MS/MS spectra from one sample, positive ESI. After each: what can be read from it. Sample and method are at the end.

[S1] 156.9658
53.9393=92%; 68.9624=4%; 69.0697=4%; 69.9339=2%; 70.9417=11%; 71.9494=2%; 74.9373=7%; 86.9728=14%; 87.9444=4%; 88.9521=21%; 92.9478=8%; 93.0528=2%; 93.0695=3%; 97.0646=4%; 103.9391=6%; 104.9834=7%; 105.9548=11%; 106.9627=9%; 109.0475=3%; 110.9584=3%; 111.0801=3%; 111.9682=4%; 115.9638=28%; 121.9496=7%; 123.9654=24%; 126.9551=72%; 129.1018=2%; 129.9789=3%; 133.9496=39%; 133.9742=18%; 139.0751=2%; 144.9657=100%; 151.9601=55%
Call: Reads as inorganic or metal-containing ion. (p = 0.80). Retention time: 264 s.

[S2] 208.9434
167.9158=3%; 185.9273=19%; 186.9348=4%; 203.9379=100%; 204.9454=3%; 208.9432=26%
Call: Reads as inorganic or metal-containing ion. (p = 0.80). Retention time: 265 s.

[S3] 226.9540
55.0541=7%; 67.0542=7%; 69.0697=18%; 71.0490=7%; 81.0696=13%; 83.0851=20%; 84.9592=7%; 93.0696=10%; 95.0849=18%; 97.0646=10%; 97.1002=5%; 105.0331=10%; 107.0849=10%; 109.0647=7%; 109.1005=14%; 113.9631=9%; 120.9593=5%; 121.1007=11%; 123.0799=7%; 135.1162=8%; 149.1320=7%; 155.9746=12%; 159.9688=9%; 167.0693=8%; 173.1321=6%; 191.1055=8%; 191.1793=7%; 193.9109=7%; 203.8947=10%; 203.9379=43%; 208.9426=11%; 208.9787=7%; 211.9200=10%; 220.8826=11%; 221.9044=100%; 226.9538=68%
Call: Mass differences fit H2O to 208.9426. Retention time: 265 s.

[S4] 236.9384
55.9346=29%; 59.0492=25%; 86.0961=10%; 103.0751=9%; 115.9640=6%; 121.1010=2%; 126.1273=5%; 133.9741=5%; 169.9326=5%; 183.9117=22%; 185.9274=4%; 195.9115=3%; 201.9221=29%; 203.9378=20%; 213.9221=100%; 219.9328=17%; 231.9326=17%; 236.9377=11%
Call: Reads as inorganic or metal-containing ion. (p = 0.80). Retention time: 265 s.

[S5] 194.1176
58.0653=21% = C3H8N+; 105.0331=2%; 107.0488=1%; 135.0437=54% = C8H7O2+ (C3H9N lost); 141.9701=3%; 149.0593=1%; 170.9728=2%; 194.1170=100% = precursor
Call: Ion C11H16NO2+, likely [M]+ of C11H16NO2; structure open. (p = 0.87). Retention time: 266 s.
Ranked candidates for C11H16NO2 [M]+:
(4-carboxyphenyl)methyl-trimethylazanium, C[N+](C)(C)Cc1ccc(C(=O)O)cc1: 52%
(3-carboxyphenyl)methyl-trimethylazanium, C[N+](C)(C)Cc1cccc(C(=O)O)c1: 6%
other: 42%

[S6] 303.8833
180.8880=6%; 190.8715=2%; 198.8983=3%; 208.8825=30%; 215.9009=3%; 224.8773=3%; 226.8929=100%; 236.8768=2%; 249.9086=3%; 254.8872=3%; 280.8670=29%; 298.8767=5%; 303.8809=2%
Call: Reads as inorganic or metal-containing ion. (p = 0.80). Retention time: 266 s.

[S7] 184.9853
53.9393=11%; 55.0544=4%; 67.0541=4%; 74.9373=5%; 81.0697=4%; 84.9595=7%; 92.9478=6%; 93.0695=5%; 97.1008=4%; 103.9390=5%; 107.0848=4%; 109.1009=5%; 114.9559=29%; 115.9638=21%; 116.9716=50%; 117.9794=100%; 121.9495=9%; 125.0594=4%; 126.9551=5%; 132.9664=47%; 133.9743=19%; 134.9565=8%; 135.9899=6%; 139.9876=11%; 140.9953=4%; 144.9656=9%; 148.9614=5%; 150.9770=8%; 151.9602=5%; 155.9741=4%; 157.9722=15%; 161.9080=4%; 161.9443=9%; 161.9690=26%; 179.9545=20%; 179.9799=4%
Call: Reads as inorganic or metal-containing ion. (p = 0.80). Retention time: 267 s.

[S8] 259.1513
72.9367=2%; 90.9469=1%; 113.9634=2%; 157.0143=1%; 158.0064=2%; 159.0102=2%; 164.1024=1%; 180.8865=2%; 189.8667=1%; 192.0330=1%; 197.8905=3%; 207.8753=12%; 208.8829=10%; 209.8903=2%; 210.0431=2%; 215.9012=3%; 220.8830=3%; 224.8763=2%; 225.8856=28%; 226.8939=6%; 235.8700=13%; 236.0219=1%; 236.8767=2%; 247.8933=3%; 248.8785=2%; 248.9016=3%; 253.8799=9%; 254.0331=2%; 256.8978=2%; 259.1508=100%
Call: Composition C11H24NaO5+; not identified further. This ion alone may not settle the call. Retention time: 269 s.

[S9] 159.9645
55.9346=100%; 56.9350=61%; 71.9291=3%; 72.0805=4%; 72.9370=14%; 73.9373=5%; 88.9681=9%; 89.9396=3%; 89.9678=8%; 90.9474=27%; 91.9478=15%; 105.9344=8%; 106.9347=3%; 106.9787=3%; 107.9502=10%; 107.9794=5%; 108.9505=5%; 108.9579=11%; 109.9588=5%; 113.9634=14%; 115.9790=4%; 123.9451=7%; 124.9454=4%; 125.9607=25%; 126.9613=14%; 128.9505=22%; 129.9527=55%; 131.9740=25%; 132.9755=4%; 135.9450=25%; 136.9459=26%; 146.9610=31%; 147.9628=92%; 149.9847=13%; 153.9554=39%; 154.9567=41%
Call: Reads as inorganic or metal-containing ion. (p = 0.80). Retention time: 275 s.

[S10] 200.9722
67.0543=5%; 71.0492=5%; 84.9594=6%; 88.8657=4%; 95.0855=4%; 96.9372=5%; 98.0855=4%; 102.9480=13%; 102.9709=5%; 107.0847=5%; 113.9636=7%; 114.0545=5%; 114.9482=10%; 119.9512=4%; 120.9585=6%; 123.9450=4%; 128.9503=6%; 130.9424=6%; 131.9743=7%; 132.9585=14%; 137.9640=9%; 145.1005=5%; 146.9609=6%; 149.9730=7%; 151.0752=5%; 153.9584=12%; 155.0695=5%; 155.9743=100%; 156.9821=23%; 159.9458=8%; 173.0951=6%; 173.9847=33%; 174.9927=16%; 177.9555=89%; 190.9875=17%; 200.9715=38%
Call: Reads as inorganic or metal-containing ion. (p = 0.80). Retention time: 276 s.

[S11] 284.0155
65.0385=4% = C5H5+; 93.0333=9% = C6H5O+; 100.0087=43%; 101.0166=42% = C3H5N2S+; 108.0442=3%; 120.0441=16% = C7H6NO+; 136.0390=20% = C7H6NO2+; 138.0547=4% = C7H8NO2+; 148.0502=28% = C7H6N3O+; 162.9624=3%; 168.0112=8% = C7H6NO2S+; 184.0058=91% = C7H6NO3S+; 284.0150=100% = precursor
Call: [M+H]+ of C10H9N3O3S2; a weak lead is N-[4-(1,3-thiazol-2-ylsulfamoyl)phenyl]formamide, O=CNc1ccc(S(=O)(=O)Nc2nccs2)cc1 or something close to it. Likely class: Benzene and substituted derivatives. (p = 0.52). Retention time: 278 s.
Ranked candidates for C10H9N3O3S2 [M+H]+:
N-[4-(1,3-thiazol-2-ylsulfamoyl)phenyl]formamide, O=CNc1ccc(S(=O)(=O)Nc2nccs2)cc1: 44%
other: 56%

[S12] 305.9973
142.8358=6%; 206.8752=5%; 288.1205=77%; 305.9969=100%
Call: Composition C10H9N3NaO3S2+; not identified further. This ion alone may not settle the call. Retention time: 278 s.

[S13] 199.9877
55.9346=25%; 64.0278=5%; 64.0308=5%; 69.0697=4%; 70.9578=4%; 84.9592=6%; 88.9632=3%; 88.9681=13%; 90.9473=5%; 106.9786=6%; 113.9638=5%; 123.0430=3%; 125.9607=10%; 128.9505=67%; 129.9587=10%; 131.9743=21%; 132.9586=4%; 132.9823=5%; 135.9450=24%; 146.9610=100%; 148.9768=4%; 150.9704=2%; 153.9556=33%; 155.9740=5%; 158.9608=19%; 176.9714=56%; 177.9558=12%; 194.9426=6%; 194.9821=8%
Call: Reads as inorganic or metal-containing ion. (p = 0.80). Retention time: 283 s.

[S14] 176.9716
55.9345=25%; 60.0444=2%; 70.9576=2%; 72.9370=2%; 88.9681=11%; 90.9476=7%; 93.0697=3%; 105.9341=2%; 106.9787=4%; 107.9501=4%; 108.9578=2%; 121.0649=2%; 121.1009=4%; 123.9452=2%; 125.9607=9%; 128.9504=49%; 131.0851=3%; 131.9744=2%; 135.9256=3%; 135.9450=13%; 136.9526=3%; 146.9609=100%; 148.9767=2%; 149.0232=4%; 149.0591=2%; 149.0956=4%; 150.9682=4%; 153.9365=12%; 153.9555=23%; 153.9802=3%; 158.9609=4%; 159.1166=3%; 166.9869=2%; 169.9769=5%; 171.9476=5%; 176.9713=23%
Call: Reads as inorganic or metal-containing ion. (p = 0.80). Retention time: 286 s.

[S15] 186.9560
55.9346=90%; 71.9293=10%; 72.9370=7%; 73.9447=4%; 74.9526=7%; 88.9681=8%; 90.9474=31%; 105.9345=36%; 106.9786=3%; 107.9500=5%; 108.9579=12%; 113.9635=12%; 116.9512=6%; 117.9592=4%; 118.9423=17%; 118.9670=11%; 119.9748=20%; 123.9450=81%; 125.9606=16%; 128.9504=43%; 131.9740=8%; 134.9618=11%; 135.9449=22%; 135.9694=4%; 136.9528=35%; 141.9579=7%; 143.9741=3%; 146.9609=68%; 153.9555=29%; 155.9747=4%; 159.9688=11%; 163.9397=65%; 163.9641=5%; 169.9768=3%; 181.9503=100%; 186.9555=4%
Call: Reads as inorganic or metal-containing ion. (p = 0.80). Retention time: 287 s.

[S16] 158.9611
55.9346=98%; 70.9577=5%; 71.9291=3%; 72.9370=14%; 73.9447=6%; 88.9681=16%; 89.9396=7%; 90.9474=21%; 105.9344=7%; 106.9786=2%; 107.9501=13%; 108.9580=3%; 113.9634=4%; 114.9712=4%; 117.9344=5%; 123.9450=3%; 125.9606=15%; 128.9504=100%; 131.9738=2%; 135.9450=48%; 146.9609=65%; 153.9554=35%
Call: Reads as inorganic or metal-containing ion. (p = 0.80). Retention time: 292 s.

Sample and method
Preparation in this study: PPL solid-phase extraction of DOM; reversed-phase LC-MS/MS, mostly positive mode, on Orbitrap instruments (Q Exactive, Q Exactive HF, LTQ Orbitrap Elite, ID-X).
Run details: method: laboratory 16; run type: pooled QC
Study: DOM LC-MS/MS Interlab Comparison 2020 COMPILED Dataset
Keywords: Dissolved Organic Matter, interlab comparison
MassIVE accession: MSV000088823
